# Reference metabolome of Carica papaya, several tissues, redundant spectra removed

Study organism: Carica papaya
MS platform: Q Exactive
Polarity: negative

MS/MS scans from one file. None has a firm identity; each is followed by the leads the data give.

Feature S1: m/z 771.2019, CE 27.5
ions = [(59.0137, 4, "C2H3O2-"), (63.0239, 3, "C5H3-"), (65.0032, 5, "C4HO-"), (71.0138, 3, "C3H3O2-"), (83.0139, 5, "C4H3O2-"), (107.0140, 11), (119.0503, 4, "C8H7O-"), (124.0168, 5), (125.0246, 7, "C6H5O3-"), (133.0144, 7, "C4H5O5-"), (136.0168, 11, "C7H4O3-•"), (151.0038, 45), (152.0118, 19, "C7H4O4-•"), (163.0039, 11), (163.0401, 7, "C9H7O3-"), (164.0117, 24), (165.0190, 3, "C8H5O4-"), (169.0144, 5, "C7H5O5-"), (178.9987, 75), (190.9989, 3), (192.0063, 5), (193.0138, 5, "C9H5O5-"), (201.0195, 4), (214.0264, 3), (227.0349, 5, "C13H7O4-"), (243.0296, 6, "C13H7O5-"), (259.0245, 4, "C13H7O6-"), (270.0169, 3), (271.0247, 36), (272.0282, 3), (287.0196, 10), (299.0197, 42), (300.0245, 5), (316.0224, 72, "C15H8O8-•"), (317.0291, 21, "C15H9O8-"), (771.2012, 100, "precursor")]
ID: Tentatively Myricetin 3-(2G-rhamnosylrutinoside), CC1OC(OCC2OC(Oc3c(-c4cc(O)c(O)c(O)c4)oc4cc(O)cc(O)c4c3=O)C(OC3OC(C)C(O)C(O)C3O)C(O)C2O)C(O)C(O)C1O or a related isomer (C33H40O21, [M-H]-). Likely class: Flavonoids. (p = 0.52)

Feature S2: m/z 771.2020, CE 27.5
ions = [(151.0039, 5), (164.0117, 4), (199.0403, 2), (201.0195, 6), (203.0352, 4), (227.0350, 4, "C13H7O4-"), (231.0298, 6, "C12H7O5-"), (243.0298, 3), (255.0296, 3), (271.0247, 58), (272.0279, 5), (299.0197, 100), (300.0232, 9), (316.0225, 4), (771.2021, 3, "precursor")]
ID: Tentatively Quercetin 3-galactoside-7-neohesperidoside, CC1OC(OC2C(Oc3cc(O)c4c(=O)c(OC5OC(CO)C(O)C(O)C5O)c(-c5ccc(O)c(O)c5)oc4c3)OC(CO)C(O)C2O)C(O)C(O)C1O or a related isomer (C33H40O21, [M-H]-). Likely class: Flavonoids. (p = 0.52).
Structure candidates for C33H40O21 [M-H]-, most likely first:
  CC1OC(Oc2c(-c3ccc(O)c(O)c3)oc3cc(OC4OC(CO)C(O)C(O)C4O)cc(O)c3c2=O)C(OC2OC(CO)C(O)C(O)C2O)C(O)C1O, p=20%
  CC1OC(OC2C(Oc3c(-c4ccc(O)c(O)c4)oc4cc(OC5OC(CO)C(O)C(O)C5O)cc(O)c4c3=O)OC(CO)C(O)C2O)C(O)C(O)C1O, p=15%
  Quercetin 3-galactoside-7-neohesperidoside, CC1OC(OC2C(Oc3cc(O)c4c(=O)c(OC5OC(CO)C(O)C(O)C5O)c(-c5ccc(O)c(O)c5)oc4c3)OC(CO)C(O)C2O)C(O)C(O)C1O, p=13%
  quercetin 3-rutinoside-7-galactoside, CC1OC(OCC2OC(Oc3c(-c4ccc(O)c(O)c4)oc4cc(OC5OC(CO)C(O)C(O)C5O)cc(O)c4c3=O)C(O)C(O)C2O)C(O)C(O)C1O, p=12%
  something else, p=40%

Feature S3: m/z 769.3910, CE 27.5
ions = [(59.0138, 45, "C2H3O2-"), (61.9882, 4), (71.0138, 44, "C3H3O2-"), (73.0296, 9, "C3H5O2-"), (83.0139, 7, "C4H3O2-"), (85.0296, 16, "C4H5O2-"), (87.0090, 4, "C3H3O3-"), (89.0247, 7, "C3H5O3-"), (95.0141, 4, "C5H3O2-"), (101.0246, 22, "C4H5O3-"), (111.0089, 3), (113.0246, 14, "C5H5O3-"), (115.0039, 19, "C4H3O4-"), (119.0350, 4), (122.0372, 4), (125.0248, 4, "C6H5O3-"), (133.0145, 7, "C4H5O5-"), (135.0454, 46, "C8H7O2-"), (187.0771, 4, "C12H11O2-"), (201.1496, 3), (236.1659, 4), (243.1384, 5, "C16H19O2-"), (285.1493, 3), (354.2076, 15), (359.2806, 10, "C20H39O5-"), (372.2181, 15), (503.3234, 3), (521.3321, 8, "C26H49O10-"), (609.3922, 100), (610.3954, 26), (665.3762, 83, "C32H57O14-"), (666.3792, 19), (683.3877, 42, "C32H59O15- (loss of C3H2O3)"), (684.3923, 10), (725.3988, 23, "C34H61O16- (loss of CO2)"), (726.4002, 6)]
ID: Ion C35H61O18-, likely [M-H]- of C35H62O18; structure open. (p = 0.83)

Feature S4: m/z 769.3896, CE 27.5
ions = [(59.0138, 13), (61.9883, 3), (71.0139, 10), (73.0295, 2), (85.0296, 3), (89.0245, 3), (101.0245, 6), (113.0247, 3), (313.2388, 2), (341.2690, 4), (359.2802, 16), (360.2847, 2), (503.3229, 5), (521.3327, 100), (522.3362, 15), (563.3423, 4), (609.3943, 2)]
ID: By mass alone: 101.0245 C4H5O3-, 71.0139 C3H3O2-, 59.0138 C2H3O2-.

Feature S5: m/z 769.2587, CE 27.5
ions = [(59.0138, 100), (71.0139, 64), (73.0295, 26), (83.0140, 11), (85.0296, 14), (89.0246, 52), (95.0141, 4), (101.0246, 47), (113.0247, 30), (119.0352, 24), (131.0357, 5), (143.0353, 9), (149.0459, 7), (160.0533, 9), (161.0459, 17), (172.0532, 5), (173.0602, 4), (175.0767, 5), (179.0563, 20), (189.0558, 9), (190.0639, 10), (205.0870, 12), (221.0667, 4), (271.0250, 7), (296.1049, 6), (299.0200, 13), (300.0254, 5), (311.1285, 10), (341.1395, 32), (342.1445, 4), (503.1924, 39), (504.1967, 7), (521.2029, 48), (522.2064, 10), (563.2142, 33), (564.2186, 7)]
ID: By mass alone: 113.0247 C5H5O3-, 101.0246 C4H5O3-, 89.0246 C3H5O3-, 85.0296 C4H5O2-, 83.0140 C4H3O2-, 73.0295 C3H5O2-, 71.0139 C3H3O2-, 59.0138 C2H3O2-. Often a marker: 113.0247 (hexuronic acid or hexose fragment), 89.0246 (lactate); isomers are possible.

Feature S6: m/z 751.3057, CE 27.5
ions = [(58.0060, 3), (59.0138, 100, "C2H3O2-"), (61.9884, 4), (71.0139, 79, "C3H3O2-"), (72.9931, 5, "C2HO3-"), (73.0295, 27, "C3H5O2-"), (83.0139, 9, "C4H3O2-"), (85.0296, 15, "C4H5O2-"), (87.0090, 3), (89.0246, 69, "C3H5O3-"), (95.0138, 2), (101.0246, 59, "C4H5O3-"), (113.0246, 28, "C5H5O3-"), (115.0041, 7, "C4H3O4-"), (119.0352, 12, "C4H7O4-"), (119.0502, 7, "C8H7O-"), (125.0245, 4), (131.0352, 29, "C5H7O4-"), (133.0145, 22, "C4H5O5-"), (143.0354, 6, "C6H7O4-"), (149.0458, 47, "C5H9O5-"), (161.0458, 11, "C6H9O5-"), (163.0402, 11, "C9H7O3-"), (179.0553, 8), (191.0565, 11, "C7H11O6-"), (221.0651, 2), (293.0877, 3), (485.2388, 6, "C24H37O10-"), (647.2955, 4, "C30H47O15-"), (665.3022, 5, "C30H49O16- (loss of C3H2O3)"), (707.3129, 4, "C32H51O17- (loss of CO2)")]
ID: Ion C33H51O19-, likely [M-H]- of C33H52O19; structure open. (p = 0.82)

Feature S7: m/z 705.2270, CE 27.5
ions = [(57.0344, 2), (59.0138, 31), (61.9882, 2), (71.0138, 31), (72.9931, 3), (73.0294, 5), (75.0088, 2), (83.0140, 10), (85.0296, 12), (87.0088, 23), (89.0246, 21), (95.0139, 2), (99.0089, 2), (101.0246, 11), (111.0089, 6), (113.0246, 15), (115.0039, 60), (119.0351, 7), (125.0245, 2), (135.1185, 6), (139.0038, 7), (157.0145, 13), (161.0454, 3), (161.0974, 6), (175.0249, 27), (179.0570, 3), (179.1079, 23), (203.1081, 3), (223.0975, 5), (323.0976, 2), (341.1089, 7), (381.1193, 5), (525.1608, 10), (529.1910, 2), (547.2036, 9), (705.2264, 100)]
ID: By mass alone: 135.1185 C10H15-, 115.0039 C4H3O4-, 113.0246 C5H5O3-, 111.0089 C5H3O3-, 101.0246 C4H5O3-, 89.0246 C3H5O3-, 87.0088 C3H3O3-, 85.0296 C4H5O2-, 83.0140 C4H3O2-, 73.0294 C3H5O2-, 72.9931 C2HO3-, 71.0138 C3H3O2-, 59.0138 C2H3O2-. Often a marker: 113.0246 (hexuronic acid or hexose fragment), 89.0246 (lactate); isomers are possible. Ranked ion formulas (unconfirmed): C30H41O19- (score 0.44, explains 100%).

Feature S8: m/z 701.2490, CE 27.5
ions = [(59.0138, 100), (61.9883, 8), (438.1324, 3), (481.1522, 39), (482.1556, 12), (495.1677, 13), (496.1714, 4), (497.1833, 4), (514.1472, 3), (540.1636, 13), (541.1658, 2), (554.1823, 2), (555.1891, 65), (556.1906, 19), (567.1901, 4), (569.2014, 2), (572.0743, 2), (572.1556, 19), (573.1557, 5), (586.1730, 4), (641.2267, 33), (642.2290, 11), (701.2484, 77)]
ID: Ranked ion formulas (unconfirmed): C33H38FN4O12- (score 0.81, explains 100%). The first would be C33H39FN4O12 as [M-H]-. Under C33H38FN4O12-: fragment formulas: 641.2267 C31H34FN4O10-, 59.0138 C2H3O2-.

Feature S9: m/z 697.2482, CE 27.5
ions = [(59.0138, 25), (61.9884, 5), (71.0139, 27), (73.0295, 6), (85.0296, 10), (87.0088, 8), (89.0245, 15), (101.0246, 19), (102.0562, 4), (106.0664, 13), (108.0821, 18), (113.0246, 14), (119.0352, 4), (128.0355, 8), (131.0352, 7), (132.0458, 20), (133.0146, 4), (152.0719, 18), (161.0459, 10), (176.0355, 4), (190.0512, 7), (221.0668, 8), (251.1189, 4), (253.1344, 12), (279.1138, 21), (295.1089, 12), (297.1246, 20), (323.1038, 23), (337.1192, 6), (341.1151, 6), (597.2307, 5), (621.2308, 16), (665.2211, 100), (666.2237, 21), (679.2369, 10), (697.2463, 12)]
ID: Losses from the precursor: H2O to 679.2369, CH4O to 665.2211. By mass alone: 152.0719 C8H10NO2-, 128.0355 C5H6NO3-, 113.0246 C5H5O3-, 108.0821 C7H10N-, 106.0664 C7H8N-, 101.0246 C4H5O3-, 89.0245 C3H5O3-, 87.0088 C3H3O3-, 85.0296 C4H5O2-, 73.0295 C3H5O2-, 71.0139 C3H3O2-, 59.0138 C2H3O2-. Often a marker: 89.0245 (lactate); isomers are possible. Ranked ion formulas (unconfirmed): C31H41N2O16- (score 0.11, explains 95%).

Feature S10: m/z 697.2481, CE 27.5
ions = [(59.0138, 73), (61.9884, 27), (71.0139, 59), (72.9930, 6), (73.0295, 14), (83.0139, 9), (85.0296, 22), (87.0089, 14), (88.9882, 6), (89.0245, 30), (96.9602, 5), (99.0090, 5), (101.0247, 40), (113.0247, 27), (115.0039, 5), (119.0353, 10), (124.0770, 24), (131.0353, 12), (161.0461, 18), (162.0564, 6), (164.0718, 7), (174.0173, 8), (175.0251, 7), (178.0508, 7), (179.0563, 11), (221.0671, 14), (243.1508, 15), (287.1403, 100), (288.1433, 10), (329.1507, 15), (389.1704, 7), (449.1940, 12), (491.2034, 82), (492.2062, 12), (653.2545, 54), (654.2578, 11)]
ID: By mass alone: 124.0770 C7H10NO-, 115.0039 C4H3O4-, 113.0247 C5H5O3-, 101.0247 C4H5O3-, 99.0090 C4H3O3-, 89.0245 C3H5O3-, 87.0089 C3H3O3-, 85.0296 C4H5O2-, 83.0139 C4H3O2-, 73.0295 C3H5O2-, 72.9930 C2HO3-, 71.0139 C3H3O2-, 59.0138 C2H3O2-. Often a marker: 113.0247 (hexuronic acid or hexose fragment), 89.0245 (lactate); isomers are possible. Ranked ion formulas (unconfirmed): C31H41N2O16- (score 0.17, explains 100%).

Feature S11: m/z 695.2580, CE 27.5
ions = [(71.0139, 15, "C3H3O2-"), (115.0039, 14, "C4H3O4-"), (117.0348, 4), (133.0145, 28, "C4H5O5-"), (134.0376, 57, "C8H6O2-•"), (135.0408, 2), (149.0610, 6, "C9H9O2-"), (178.0273, 4), (193.0508, 100, "C10H9O4-"), (194.0541, 6), (223.0613, 4, "C11H11O5-"), (309.0616, 7, "C14H13O8-")]
ID: Ion formula probably C33H43O16-. (p = 0.78)

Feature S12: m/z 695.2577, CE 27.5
ions = [(71.0139, 17, "C3H3O2-"), (115.0039, 16, "C4H3O4-"), (117.0348, 4, "C8H5O-"), (133.0145, 29, "C4H5O5-"), (134.0376, 59, "C8H6O2-•"), (135.0406, 3), (149.0248, 4), (149.0611, 5, "C9H9O2-"), (164.0484, 3), (178.0272, 4), (193.0508, 100, "C10H9O4-"), (194.0541, 6), (223.0613, 9, "C11H11O5-"), (309.0616, 7, "C14H13O8-")]
ID: Ion formula probably C33H43O16-. (p = 0.78)

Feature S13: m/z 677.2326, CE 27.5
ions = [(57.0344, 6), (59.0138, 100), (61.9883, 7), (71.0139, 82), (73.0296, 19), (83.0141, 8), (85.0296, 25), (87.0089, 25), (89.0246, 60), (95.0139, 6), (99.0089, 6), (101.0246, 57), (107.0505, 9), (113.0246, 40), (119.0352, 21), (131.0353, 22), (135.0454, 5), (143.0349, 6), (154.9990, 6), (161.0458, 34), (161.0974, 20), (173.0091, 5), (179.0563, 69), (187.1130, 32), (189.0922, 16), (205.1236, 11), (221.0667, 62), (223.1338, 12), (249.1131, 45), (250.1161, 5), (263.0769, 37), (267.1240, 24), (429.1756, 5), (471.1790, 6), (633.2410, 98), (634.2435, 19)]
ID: By mass alone: 113.0246 C5H5O3-, 107.0505 C7H7O-, 101.0246 C4H5O3-, 99.0089 C4H3O3-, 95.0139 C5H3O2-, 89.0246 C3H5O3-, 87.0089 C3H3O3-, 85.0296 C4H5O2-, 83.0141 C4H3O2-, 73.0296 C3H5O2-, 71.0139 C3H3O2-, 59.0138 C2H3O2-, 57.0344 C3H5O-. Often a marker: 113.0246 (hexuronic acid or hexose fragment), 89.0246 (lactate); isomers are possible. Ranked ion formulas (unconfirmed): C29H41O18- (score 0.38, explains 97%).

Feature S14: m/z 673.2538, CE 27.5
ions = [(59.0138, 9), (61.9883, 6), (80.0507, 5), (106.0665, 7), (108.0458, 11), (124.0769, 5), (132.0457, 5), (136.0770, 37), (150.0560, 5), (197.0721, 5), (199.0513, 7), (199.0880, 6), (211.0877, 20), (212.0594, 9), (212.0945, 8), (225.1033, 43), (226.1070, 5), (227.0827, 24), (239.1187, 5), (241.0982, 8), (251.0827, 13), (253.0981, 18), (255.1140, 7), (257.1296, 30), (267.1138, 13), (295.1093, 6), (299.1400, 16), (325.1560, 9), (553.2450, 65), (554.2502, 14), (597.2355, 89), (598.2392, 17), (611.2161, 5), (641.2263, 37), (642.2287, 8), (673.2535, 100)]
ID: By mass alone: 136.0770 C8H10NO-, 108.0458 C6H6NO-, 106.0665 C7H8N-, 80.0507 C5H6N-, 59.0138 C2H3O2-.

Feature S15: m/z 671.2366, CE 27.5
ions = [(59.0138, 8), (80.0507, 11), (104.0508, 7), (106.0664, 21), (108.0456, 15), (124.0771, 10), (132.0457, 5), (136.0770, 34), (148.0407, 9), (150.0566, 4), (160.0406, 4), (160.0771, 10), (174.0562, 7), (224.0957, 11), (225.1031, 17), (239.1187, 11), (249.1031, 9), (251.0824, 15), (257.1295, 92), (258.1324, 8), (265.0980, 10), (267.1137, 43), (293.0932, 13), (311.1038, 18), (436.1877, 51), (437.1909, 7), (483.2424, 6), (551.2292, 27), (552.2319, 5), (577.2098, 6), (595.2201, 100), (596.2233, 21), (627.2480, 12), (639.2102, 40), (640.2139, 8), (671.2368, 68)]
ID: Losses from the precursor: CH4O to 639.2102, CO2 to 627.2480. By mass alone: 136.0770 C8H10NO-, 124.0771 C7H10NO-, 108.0456 C6H6NO-, 106.0664 C7H8N-, 104.0508 C7H6N-, 80.0507 C5H6N-, 59.0138 C2H3O2-.

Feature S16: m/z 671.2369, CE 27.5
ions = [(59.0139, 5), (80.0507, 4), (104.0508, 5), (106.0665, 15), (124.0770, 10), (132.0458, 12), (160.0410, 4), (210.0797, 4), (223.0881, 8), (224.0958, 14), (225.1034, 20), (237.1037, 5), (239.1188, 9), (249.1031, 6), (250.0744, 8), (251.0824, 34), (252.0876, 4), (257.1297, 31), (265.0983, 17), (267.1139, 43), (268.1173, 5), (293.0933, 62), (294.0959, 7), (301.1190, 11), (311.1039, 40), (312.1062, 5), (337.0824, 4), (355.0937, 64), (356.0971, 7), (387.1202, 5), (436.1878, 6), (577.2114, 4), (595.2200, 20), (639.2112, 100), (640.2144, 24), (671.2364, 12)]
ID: Losses from the precursor: CH4O to 639.2112. By mass alone: 124.0770 C7H10NO-, 106.0665 C7H8N-.
